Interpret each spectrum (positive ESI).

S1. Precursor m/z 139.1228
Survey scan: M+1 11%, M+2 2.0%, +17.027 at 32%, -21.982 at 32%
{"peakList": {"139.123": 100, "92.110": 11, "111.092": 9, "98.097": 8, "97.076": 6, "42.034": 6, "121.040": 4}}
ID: Neutral losses: C2H4 to 111.092, C3H6 to 97.076. Composition C8H15N2+; not identified further. tR 693 s. Collision energy 50.

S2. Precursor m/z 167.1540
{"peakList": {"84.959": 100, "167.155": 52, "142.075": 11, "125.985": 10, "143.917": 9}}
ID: Ion formula probably C10H19N2+. Some main peaks are unassigned, so the spectrum may be mixed. The spectrum may be mixed. tR 693 s. Collision energy 50.

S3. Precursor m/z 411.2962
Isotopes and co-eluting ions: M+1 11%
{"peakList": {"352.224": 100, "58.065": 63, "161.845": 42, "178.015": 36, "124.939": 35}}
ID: Neutral losses: C3H9N to 352.224. Composition C21H39N4O4+; not identified further. A better scan would help confirm this. tR 694 s. Collision energy 50.

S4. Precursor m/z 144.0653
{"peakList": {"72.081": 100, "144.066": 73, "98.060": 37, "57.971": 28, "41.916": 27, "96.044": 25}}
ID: Neutral losses: CH2O2 to 98.060. Likely formula C6H9NO3 ([M+H]+, ion C6H10NO3+). The spectrum may be mixed. tR 694 s. Collision energy 50.
Chance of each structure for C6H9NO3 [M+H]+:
Trimethadione, CN1C(=O)OC(C)(C)C1=O: 0.38
something else: 0.62

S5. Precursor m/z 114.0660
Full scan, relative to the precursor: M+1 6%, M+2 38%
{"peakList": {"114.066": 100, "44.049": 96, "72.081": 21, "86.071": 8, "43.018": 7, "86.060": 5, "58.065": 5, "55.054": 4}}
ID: [M+H]+ of C4H7N3O, probably Creatinine, CN1CC(=O)NC1=N. tR 694 s. Collision energy 50.
Chance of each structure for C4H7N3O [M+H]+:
Creatinine, CN1CC(=O)NC1=N: 0.87
something else: 0.13

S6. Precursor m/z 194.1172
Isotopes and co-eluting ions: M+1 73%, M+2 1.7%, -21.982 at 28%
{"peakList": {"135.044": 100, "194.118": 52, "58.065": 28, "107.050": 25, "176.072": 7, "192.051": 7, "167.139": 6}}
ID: Neutral losses: C3H9N to 135.044. By mass alone: 58.065 C3H8N+. No formula scored well. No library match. tR 694 s. Collision energy 50.

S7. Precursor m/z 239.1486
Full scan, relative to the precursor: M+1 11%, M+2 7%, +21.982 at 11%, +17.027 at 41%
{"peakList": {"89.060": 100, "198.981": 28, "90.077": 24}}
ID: [M+H]+ of C10H22O6; best candidate, uncertain: pentaethylene glycol, OCCOCCOCCOCCOCCO. tR 694 s. Collision energy 50.
Chance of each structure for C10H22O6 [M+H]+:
pentaethylene glycol, OCCOCCOCCOCCOCCO: 0.52
something else: 0.48

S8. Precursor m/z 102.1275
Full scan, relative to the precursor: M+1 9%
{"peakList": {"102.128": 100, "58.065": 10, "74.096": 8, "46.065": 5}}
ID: Neutral losses: C2H4 to 74.096, C4H8 to 46.065. [M+H]+ of C6H15N, probably Triethylamine, CCN(CC)CC. Likely class: Organonitrogen compounds. tR 695 s. Collision energy 50.
Chance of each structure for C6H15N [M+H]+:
Triethylamine, CCN(CC)CC: 0.71
something else: 0.29

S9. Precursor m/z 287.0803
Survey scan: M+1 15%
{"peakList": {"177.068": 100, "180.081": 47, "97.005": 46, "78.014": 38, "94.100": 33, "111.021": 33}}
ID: [M+H]+ of C9H20O6P2; best candidate, uncertain: CCC1(COP(C)(=O)OC)COP(C)(=O)OC1. A better scan would help confirm this. tR 696 s. Collision energy 50.
Chance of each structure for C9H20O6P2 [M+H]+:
CCC1(COP(C)(=O)OC)COP(C)(=O)OC1: 0.65
something else: 0.35

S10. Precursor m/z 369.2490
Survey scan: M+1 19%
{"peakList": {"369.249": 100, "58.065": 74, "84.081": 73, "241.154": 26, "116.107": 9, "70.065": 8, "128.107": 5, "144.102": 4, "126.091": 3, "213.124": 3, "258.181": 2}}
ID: Ion formula probably C18H33N4O4+. tR 696 s. Collision energy 50.

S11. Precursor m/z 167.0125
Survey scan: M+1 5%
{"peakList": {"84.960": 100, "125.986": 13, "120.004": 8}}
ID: Probably not a sample metabolite as such: calcium adduct ion, CaC5H7N2O2+. A better scan would help confirm this. tR 696 s. Collision energy 50.

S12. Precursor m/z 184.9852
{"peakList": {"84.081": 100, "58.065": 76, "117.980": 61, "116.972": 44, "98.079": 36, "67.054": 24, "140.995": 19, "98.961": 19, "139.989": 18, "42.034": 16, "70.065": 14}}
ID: Reads as inorganic or metal-containing ion. A better scan would help confirm this. The spectrum may be mixed. tR 696 s. Collision energy 50.

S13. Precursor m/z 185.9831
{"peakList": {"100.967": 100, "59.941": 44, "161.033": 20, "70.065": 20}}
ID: Reads as inorganic or metal-containing ion. The spectrum may be mixed. tR 696 s. Collision energy 50.

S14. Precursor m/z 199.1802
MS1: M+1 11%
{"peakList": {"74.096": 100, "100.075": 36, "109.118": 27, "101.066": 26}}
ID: Likely formula C11H22N2O ([M+H]+, ion C11H23N2O+). Likely class: Organic carbonic acids and derivatives. tR 696 s. Collision energy 50.
Chance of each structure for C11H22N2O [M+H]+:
3-cyclohexyl-1,1-diethylurea, CCN(CC)C(=O)NC1CCCCC1: 0.37
something else: 0.63

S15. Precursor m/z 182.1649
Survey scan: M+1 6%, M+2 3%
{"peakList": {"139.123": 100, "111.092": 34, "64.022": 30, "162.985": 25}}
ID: Likely formula C10H19N3 ([M+H]+, ion C10H20N3+). tR 697 s. Collision energy 50.

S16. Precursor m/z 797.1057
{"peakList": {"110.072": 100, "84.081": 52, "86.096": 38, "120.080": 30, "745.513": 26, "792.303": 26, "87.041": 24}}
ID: By mass alone: 120.080 C8H10N+, 110.072 C5H8N3+, 86.096 C5H12N+, 84.081 C5H10N+. Commonly read as 120.080 (phenylalanine immonium), 110.072 (histidine immonium), 86.096 (leucine or isoleucine immonium), though other structures fit. No formula scored well. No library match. The spectrum may be mixed. tR 697 s. Collision energy 50.

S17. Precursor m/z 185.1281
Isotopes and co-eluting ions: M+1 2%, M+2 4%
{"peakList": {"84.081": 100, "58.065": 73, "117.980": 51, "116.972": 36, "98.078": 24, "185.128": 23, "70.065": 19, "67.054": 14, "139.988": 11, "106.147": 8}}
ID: Reads as multiply charged ion. This ion alone may not settle the call. tR 698 s. Collision energy 50.

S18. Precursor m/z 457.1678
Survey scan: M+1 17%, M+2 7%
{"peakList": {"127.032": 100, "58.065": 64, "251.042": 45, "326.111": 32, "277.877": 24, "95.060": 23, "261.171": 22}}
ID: By mass alone: 58.065 C3H8N+. No formula scored well. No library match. tR 698 s. Collision energy 50.

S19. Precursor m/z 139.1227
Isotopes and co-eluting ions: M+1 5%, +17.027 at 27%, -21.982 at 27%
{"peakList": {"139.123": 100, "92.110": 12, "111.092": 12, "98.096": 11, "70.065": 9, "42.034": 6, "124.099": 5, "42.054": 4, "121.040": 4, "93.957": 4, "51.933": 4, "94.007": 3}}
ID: Neutral losses: C2H4 to 111.092. Composition C8H15N2+; not identified further. tR 698 s. Collision energy 50.

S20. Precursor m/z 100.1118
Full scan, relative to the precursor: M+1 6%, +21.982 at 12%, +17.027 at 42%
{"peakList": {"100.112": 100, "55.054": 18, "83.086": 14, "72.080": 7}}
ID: Neutral losses: NH3 to 83.086, C2H4 to 72.080, C2H7N to 55.054. Likely formula C6H13N ([M+H]+, ion C6H14N+). Likely class: Organonitrogen compounds. tR 698 s. Collision energy 50.
Chance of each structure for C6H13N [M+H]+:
Cyclohexylamine, NC1CCCCC1: 0.12
2,2,3,3-tetramethylaziridine, CC1(C)NC1(C)C: 0.04
something else: 0.84

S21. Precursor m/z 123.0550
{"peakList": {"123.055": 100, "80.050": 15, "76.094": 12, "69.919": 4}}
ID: Neutral losses: HNCO to 80.050. Likely formula C6H6N2O ([M+H]+, ion C6H7N2O+). tR 698 s. Collision energy 50.

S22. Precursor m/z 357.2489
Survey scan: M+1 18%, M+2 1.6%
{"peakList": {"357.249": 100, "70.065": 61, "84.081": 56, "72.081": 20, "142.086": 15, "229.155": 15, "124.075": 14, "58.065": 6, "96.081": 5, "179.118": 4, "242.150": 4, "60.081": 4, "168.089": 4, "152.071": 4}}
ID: Ion formula probably C17H33N4O4+. A better scan would help confirm this. tR 699 s. Collision energy 50.

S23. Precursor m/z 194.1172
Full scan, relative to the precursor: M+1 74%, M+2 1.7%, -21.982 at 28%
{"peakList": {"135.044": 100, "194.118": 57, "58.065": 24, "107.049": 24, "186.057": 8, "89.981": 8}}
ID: Neutral losses: C3H9N to 135.044. By mass alone: 107.049 C7H7O+, 58.065 C3H8N+. No formula scored well. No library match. tR 699 s. Collision energy 50.

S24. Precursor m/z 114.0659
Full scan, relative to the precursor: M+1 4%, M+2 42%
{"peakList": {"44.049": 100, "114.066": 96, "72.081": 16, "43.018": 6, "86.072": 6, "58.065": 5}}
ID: [M+H]+ of C4H7N3O, probably Creatinine, CN1CC(=O)NC1=N. Likely class: Carboxylic acids and derivatives. tR 699 s. Collision energy 50.
Chance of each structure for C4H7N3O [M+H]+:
Creatinine, CN1CC(=O)NC1=N: 0.87
something else: 0.13

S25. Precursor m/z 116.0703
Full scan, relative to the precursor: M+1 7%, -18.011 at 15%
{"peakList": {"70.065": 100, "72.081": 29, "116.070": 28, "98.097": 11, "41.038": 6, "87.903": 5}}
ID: Neutral losses: CO2 to 72.081, CH2O2 to 70.065. Likely formula C5H9NO2 ([M+H]+, ion C5H10NO2+). Likely class: Carboxylic acids and derivatives. tR 699 s. Collision energy 50.
Chance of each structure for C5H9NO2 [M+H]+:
Proline, O=C(O)C1CCCN1: 0.37
something else: 0.63

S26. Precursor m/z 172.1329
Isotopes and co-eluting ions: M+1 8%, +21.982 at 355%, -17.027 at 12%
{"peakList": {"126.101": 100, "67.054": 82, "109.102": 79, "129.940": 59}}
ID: Composition C9H18NO2+; not identified further. tR 699 s. Collision energy 50.

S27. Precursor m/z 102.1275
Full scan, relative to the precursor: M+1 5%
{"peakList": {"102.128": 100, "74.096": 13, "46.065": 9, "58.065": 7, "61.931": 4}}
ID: Neutral losses: C2H4 to 74.096, C4H8 to 46.065. [M+H]+ of C6H15N, probably Triethylamine, CCN(CC)CC. Likely class: Organonitrogen compounds. tR 700 s. Collision energy 50.
Chance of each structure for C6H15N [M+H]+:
Triethylamine, CCN(CC)CC: 0.71
something else: 0.29

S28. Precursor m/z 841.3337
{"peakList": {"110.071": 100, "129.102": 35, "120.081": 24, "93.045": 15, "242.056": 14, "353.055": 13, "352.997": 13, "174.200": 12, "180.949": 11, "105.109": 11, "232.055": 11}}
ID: By mass alone: 129.102 C6H13N2O+, 120.081 C8H10N+, 110.071 C5H8N3+, 93.045 C5H5N2+. Commonly read as 120.081 (phenylalanine immonium), 110.071 (histidine immonium), though other structures fit. No formula scored well. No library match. The spectrum may be mixed. tR 700 s. Collision energy 50.

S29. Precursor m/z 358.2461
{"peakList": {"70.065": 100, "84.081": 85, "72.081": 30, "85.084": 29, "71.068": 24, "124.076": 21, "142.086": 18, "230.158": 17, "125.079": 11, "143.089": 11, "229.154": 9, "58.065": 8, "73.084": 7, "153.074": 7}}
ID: By mass alone: 142.086 C7H12NO2+, 124.076 C7H10NO+, 84.081 C5H10N+, 72.081 C4H10N+, 70.065 C4H8N+. Commonly read as 84.081 (lysine or pipecolate immonium), 70.065 (proline immonium), though other structures fit. No formula scored well. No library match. The spectrum may be mixed. tR 700 s. Collision energy 50.

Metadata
Organism: Homo sapiens (uninfected)
Instrument: Thermo Orbitrap Exploris 240
Time: 8 h
Health: uninfected
Dose: 41 µM
Material: red blood cells
Run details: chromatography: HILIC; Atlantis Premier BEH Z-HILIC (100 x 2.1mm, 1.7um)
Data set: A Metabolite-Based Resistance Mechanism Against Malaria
